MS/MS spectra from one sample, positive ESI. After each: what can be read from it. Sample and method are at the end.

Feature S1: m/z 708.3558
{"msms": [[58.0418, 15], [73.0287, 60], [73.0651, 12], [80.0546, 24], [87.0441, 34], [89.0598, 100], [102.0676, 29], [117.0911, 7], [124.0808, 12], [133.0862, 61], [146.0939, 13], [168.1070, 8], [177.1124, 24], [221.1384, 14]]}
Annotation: Fragments with one fitting formula: 133.0862 C6H13O3+, 117.0911 C6H13O2+, 89.0598 C4H9O2+, 87.0441 C4H7O2+, 73.0651 C4H9O+, 73.0287 C3H5O2+. Possible markers: 133.0862 (polyethylene glycol unit), 89.0598 (polyethylene glycol unit). RT = 4.1 min

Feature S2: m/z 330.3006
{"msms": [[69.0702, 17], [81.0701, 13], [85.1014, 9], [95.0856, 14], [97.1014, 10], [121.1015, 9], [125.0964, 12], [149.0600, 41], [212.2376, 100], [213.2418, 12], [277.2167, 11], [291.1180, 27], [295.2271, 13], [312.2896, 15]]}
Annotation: C19H40NO3+; most likely C19H39NO3 as [M+H]+. No structure assigned. (p = 0.76). RT = 4.5 min.
Peak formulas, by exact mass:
312.2896 C19H38NO2+
212.2376 C14H30N+
125.0964 C8H13O+
121.1015 C9H13+
97.1014 C7H13+
95.0856 C7H11+
85.1014 C6H13+
81.0701 C6H9+
69.0702 C5H9+

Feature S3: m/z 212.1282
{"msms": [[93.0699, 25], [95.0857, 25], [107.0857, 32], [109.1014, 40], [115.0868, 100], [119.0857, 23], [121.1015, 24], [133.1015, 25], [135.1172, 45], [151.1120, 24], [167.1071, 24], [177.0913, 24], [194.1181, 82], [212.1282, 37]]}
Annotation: Tentative composition C11H18NO3+. (p = 0.88). RT = 2.9 min.
Peak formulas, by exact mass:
212.1282 C11H18NO3+ precursor
194.1181 C11H16NO2+
177.0913 C11H13O2+
167.1071 C10H15O2+
151.1120 C10H15O+
135.1172 C10H15+
133.1015 C10H13+
121.1015 C9H13+
119.0857 C9H11+
109.1014 C8H13+
107.0857 C8H11+
95.0857 C7H11+
93.0699 C7H9+

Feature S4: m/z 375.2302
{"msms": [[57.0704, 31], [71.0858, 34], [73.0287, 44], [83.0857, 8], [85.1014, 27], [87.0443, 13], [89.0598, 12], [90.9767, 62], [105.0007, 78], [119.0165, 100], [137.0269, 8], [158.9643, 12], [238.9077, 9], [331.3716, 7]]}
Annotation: Tentative composition C21H36KO3+. This ion alone may not settle the call. Much of the strong signal is not assigned to this ion. RT = 6.1 min

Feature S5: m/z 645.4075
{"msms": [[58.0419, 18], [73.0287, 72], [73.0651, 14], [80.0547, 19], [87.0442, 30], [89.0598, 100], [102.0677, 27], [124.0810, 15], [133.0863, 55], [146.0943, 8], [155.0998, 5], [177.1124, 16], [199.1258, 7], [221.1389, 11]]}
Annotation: Fragments with one fitting formula: 133.0863 C6H13O3+, 89.0598 C4H9O2+, 87.0442 C4H7O2+, 73.0651 C4H9O+, 73.0287 C3H5O2+. Possible markers: 133.0863 (polyethylene glycol unit), 89.0598 (polyethylene glycol unit). RT = 4.2 min

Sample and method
Organism or sample type: Homo sapiens
Mass spectrometer: Q Exactive
Study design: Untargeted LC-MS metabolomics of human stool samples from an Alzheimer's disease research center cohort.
Sample metadata: material: stool
Data set: U19 Stanford ADRC Samples
